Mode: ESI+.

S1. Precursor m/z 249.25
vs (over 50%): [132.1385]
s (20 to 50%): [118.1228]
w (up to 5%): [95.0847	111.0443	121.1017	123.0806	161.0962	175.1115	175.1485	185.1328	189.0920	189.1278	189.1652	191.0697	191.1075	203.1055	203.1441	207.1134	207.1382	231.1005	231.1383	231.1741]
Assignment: Unassigned. Elutes at 25.7 min.

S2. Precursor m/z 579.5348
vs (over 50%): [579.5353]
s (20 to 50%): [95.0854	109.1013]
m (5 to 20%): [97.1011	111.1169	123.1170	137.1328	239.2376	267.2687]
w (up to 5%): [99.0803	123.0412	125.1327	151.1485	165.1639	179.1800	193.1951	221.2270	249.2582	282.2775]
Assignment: By mass alone: 165.1639 C12H21+, 151.1485 C11H19+, 137.1328 C10H17+, 125.1327 C9H17+, 123.1170 C9H15+, 111.1169 C8H15+, 109.1013 C8H13+, 97.1011 C7H13+, 95.0854 C7H11+. Elutes at 24.3 min.

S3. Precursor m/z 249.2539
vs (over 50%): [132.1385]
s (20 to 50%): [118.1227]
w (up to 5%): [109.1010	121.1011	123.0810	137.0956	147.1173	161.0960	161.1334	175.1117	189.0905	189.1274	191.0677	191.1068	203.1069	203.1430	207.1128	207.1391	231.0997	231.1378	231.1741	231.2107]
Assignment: By mass alone: 132.1385 C7H18NO+, 118.1227 C6H16NO+. Elutes at 26.0 min.

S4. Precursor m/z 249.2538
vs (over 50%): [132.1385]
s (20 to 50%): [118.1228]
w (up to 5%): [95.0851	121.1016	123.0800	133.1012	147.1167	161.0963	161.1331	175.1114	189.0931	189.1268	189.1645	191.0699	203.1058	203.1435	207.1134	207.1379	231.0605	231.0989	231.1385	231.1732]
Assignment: By mass alone: 132.1385 C7H18NO+, 118.1228 C6H16NO+. Elutes at 29.4 min.

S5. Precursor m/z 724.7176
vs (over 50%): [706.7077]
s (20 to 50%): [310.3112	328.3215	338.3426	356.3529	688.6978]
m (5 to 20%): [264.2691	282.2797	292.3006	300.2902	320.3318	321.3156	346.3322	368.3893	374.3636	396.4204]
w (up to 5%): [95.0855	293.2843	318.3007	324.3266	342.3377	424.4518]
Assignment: No confident match or formula. Elutes at 26.4 min.

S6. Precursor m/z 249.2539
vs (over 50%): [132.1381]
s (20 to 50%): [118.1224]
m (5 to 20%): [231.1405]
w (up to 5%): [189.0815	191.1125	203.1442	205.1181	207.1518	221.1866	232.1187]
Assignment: By mass alone: 132.1381 C7H18NO+, 118.1224 C6H16NO+. Elutes at 32.4 min.

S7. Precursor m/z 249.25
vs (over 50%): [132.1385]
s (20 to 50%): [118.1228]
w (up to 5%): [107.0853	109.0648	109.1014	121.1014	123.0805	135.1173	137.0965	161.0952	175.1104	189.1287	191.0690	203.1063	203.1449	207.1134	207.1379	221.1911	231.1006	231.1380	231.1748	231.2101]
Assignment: No annotation. Elutes at 32.3 min.

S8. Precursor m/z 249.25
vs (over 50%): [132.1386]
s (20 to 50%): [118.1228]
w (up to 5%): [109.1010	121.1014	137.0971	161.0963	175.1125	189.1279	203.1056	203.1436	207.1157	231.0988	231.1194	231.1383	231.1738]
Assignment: Unassigned. Elutes at 28.5 min.

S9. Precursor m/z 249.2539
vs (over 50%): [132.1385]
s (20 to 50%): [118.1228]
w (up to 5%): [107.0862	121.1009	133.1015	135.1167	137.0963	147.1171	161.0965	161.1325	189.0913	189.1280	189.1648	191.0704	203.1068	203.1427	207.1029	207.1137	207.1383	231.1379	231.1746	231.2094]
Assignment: By mass alone: 132.1385 C7H18NO+, 118.1228 C6H16NO+. Elutes at 28.3 min.

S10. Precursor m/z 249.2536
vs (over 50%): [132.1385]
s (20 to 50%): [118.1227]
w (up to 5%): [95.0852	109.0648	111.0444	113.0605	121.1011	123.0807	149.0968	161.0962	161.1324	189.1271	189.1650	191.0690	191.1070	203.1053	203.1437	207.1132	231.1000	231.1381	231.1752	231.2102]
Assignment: By mass alone: 132.1385 C7H18NO+, 118.1227 C6H16NO+. Elutes at 31.3 min.

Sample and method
Mass spectrometer: LTQ Velos ETD
Run details: run type: blank; method: LC-MS/MS lipidomics positive mode
Study: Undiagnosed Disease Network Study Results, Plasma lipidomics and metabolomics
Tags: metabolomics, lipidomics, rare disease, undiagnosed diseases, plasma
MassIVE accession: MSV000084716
